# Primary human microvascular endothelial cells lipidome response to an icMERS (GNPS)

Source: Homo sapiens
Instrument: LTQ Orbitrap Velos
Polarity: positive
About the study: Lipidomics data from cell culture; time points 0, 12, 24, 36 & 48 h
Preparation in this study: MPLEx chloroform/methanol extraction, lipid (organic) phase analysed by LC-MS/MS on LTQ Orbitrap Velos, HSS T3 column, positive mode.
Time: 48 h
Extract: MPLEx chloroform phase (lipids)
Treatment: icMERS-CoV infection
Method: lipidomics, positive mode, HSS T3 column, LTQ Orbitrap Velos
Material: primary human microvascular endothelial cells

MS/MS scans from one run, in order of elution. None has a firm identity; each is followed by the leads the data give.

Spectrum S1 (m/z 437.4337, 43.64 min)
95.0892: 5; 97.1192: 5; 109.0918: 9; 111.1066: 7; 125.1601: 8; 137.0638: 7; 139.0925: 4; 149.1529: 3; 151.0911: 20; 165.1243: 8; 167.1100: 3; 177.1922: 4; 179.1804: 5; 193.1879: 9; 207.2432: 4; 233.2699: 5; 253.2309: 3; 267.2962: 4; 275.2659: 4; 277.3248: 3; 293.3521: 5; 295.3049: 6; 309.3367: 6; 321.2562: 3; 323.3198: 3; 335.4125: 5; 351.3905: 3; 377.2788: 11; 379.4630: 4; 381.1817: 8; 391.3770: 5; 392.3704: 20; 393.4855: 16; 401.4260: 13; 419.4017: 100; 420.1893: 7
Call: The ion is C29H57O2+. A better scan would help confirm this. Much of the strong signal is not assigned to this ion.

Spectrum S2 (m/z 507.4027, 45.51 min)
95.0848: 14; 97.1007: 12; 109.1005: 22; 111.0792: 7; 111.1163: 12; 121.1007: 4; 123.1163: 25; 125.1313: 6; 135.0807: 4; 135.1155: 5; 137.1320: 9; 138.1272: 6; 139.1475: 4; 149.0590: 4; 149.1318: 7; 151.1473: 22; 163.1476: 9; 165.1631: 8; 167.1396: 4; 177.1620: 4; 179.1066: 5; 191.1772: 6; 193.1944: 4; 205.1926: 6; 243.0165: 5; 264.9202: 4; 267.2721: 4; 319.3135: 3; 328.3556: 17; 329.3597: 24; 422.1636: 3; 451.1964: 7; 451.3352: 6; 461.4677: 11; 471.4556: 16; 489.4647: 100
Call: By mass alone: 165.1631 C12H21+, 163.1476 C12H19+, 151.1473 C11H19+, 149.1318 C11H17+, 138.1272 C9H16N+, 137.1320 C10H17+, 125.1313 C9H17+, 123.1163 C9H15+, 111.1163 C8H15+, 109.1005 C8H13+, 97.1007 C7H13+, 95.0848 C7H11+.

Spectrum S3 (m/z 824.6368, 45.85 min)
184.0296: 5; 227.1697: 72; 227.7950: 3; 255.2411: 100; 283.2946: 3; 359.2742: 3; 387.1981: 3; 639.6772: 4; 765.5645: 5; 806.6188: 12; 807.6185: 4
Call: The ion is C44H90NO12+. A better scan would help confirm this. Much of the strong signal is not assigned to this ion.

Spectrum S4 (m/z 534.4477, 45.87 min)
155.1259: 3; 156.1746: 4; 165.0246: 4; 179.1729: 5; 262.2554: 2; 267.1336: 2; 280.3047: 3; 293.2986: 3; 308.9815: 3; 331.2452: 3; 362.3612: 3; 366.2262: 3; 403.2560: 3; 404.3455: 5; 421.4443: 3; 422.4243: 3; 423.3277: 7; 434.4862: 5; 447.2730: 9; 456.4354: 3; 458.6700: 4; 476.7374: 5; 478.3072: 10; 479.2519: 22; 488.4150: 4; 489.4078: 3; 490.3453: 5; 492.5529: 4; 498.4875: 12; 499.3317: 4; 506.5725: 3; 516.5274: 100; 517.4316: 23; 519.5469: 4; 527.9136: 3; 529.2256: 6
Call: Best ion formula, uncertain: C33H60NO4+. A better scan would help confirm this. Much of the strong signal is not assigned to this ion.

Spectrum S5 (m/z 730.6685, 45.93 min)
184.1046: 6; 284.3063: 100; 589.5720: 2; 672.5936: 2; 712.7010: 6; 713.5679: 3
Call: Ranked ion formulas (unconfirmed): C47H88NO4+ (42% of fragment height).

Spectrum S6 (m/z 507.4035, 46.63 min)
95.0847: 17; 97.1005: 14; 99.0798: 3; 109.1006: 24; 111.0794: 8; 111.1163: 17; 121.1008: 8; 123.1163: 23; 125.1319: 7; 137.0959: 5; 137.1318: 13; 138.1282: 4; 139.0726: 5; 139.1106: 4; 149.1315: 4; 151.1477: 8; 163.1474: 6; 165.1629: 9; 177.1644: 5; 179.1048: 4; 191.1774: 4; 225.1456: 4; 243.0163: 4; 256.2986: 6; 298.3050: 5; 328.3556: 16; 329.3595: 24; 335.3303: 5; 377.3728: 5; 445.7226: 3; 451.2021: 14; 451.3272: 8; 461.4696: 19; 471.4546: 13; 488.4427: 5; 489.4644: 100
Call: By mass alone: 165.1629 C12H21+, 163.1474 C12H19+, 151.1477 C11H19+, 137.1318 C10H17+, 125.1319 C9H17+, 123.1163 C9H15+, 121.1008 C9H13+, 111.1163 C8H15+, 109.1006 C8H13+, 97.1005 C7H13+, 95.0847 C7H11+.

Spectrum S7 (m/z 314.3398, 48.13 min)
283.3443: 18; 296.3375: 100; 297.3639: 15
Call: Best ion formula, uncertain: C20H44NO+.

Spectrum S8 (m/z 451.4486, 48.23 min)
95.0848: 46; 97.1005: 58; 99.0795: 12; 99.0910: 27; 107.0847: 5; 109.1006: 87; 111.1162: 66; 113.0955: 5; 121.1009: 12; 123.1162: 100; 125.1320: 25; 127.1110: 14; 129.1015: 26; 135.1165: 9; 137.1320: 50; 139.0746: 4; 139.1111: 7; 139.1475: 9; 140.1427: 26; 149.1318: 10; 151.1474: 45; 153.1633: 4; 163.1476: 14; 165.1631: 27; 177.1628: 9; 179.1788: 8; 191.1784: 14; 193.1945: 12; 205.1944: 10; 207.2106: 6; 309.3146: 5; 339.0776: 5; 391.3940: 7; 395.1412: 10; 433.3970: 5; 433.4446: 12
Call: By mass alone: 165.1631 C12H21+, 163.1476 C12H19+, 151.1474 C11H19+, 149.1318 C11H17+, 140.1427 C9H18N+, 139.1475 C10H19+, 139.1111 C9H15O+, 137.1320 C10H17+, 135.1165 C10H15+, 125.1320 C9H17+, 123.1162 C9H15+, 121.1009 C9H13+, 113.0955 C7H13O+, 111.1162 C8H15+, 109.1006 C8H13+, 99.0910 C5H11N2+, 97.1005 C7H13+, 95.0848 C7H11+.

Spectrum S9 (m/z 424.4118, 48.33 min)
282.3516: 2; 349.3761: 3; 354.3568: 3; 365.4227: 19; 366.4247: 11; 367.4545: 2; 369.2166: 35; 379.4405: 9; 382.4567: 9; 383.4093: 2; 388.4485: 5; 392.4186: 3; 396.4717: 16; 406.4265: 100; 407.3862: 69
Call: Best ion formula, uncertain: C27H54NO2+. A better scan would help confirm this. Much of the strong signal is not assigned to this ion.

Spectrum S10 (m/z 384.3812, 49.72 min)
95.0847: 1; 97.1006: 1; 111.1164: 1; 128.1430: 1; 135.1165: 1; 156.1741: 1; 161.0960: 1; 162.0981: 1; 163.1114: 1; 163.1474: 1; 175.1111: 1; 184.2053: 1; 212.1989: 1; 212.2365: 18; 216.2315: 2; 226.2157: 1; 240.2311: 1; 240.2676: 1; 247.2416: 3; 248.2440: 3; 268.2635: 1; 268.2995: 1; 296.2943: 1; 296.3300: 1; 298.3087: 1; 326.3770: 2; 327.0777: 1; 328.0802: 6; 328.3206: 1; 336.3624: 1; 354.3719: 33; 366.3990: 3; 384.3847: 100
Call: Mass differences fit CH2O to 354.3719. Ranked ion formulas (unconfirmed): C24H50NO2+ (74% of fragment height). Top candidate: [M+H]+ of C24H49NO2. Assuming C24H50NO2+: assigned ions: 354.3719 C23H48NO+, 326.3770 C22H48N+, 296.3300 C20H42N+, 268.2995 C18H38N+, 240.2676 C16H34N+, 216.2315 C13H30NO+, 212.2365 C14H30N+.

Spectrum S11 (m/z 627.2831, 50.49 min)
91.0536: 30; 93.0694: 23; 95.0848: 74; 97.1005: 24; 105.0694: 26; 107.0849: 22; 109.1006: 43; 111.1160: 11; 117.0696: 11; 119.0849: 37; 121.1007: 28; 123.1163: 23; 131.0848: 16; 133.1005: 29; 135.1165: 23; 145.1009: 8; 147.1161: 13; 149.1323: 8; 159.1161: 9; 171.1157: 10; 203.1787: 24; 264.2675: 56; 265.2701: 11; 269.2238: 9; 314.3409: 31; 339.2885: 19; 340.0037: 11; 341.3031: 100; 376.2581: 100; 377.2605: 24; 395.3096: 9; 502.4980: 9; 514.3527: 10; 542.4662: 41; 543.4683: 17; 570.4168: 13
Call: By mass alone: 171.1157 C13H15+, 159.1161 C12H15+, 149.1323 C11H17+, 147.1161 C11H15+, 145.1009 C11H13+, 135.1165 C10H15+, 133.1005 C10H13+, 131.0848 C10H11+, 123.1163 C9H15+, 121.1007 C9H13+, 119.0849 C9H11+, 117.0696 C9H9+, 111.1160 C8H15+, 109.1006 C8H13+, 107.0849 C8H11+, 105.0694 C8H9+, 97.1005 C7H13+, 95.0848 C7H11+, 93.0694 C7H9+, 91.0536 C7H7+. Often a marker: 91.0536 (benzyl or tropylium); isomers are possible.

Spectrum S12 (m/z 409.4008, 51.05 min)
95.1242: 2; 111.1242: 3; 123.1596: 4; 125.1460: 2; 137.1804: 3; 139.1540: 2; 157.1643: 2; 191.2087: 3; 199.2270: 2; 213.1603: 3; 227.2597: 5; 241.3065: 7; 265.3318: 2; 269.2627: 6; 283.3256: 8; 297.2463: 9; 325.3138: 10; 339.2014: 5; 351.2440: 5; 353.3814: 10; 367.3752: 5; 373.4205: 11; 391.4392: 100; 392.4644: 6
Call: The ion is C27H53O2+. A better scan would help confirm this. Much of the strong signal is not assigned to this ion.

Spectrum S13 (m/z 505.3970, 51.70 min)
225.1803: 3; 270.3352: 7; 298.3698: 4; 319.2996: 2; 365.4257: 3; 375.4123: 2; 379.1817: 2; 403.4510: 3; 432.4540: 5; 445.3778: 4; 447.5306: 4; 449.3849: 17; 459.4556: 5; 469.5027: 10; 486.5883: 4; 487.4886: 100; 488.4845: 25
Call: Best ion formula, uncertain: C30H53N2O4+. A better scan would help confirm this.

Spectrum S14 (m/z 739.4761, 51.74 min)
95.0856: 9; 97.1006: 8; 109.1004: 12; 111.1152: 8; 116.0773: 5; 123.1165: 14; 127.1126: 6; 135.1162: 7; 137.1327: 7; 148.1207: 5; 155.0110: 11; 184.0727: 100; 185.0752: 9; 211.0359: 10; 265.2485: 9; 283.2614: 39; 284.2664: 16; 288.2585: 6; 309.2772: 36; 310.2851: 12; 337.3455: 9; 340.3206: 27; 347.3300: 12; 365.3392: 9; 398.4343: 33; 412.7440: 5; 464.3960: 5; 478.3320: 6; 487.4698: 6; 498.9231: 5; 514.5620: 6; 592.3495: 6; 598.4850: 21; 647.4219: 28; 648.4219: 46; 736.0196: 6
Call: By mass alone: 135.1162 C10H15+, 123.1165 C9H15+, 109.1004 C8H13+, 97.1006 C7H13+, 95.0856 C7H11+.

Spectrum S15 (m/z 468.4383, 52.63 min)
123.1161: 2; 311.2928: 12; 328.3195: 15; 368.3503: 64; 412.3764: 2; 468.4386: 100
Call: [M+H]+ of C29H57NO3; a weak lead is CCCCCCCCCCCCCCCCCC(=O)OCCN1C(C)(C)CC(O)CC1(C)C or something close to it. Class: Fatty Acyls. Confidence 0.52.
Ranked candidates for C29H57NO3 [M+H]+: CCCCCCCCCCCCCCCCCC(=O)OCCN1C(C)(C)CC(O)CC1(C)C (0.43) | none of these (0.57)
Peaks: 311.2928: C20H39O2+ (loss of C9H19NO) | 328.3195: C20H42NO2+ (loss of C9H16O) | 368.3503: C23H46NO2+ (loss of C6H12O) | 468.4386: C29H58NO3+ (precursor)

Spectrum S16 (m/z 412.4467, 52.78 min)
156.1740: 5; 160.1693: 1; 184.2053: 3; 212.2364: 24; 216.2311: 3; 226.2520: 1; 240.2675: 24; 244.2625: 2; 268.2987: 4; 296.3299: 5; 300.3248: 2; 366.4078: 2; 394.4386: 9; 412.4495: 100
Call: Ion C27H58NO+, likely [M+H]+ of C27H57NO; structure open. Class: Organonitrogen compounds. Confidence 0.88.
Peaks: 156.1740: C10H22N+ | 184.2053: C12H26N+ | 212.2364: C14H30N+ | 216.2311: C13H30NO+ (loss of C14H28) | 240.2675: C16H34N+ (loss of C11H24O) | 244.2625: C15H34NO+ (loss of C12H24) | 268.2987: C18H38N+ (loss of C9H20O) | 296.3299: C20H42N+ (loss of C7H16O) | 300.3248: C19H42NO+ (loss of C8H16) | 366.4078: C25H52N+ (loss of C2H6O) | 394.4386: C27H56N+ (loss of H2O) | 412.4495: C27H58NO+ (precursor)
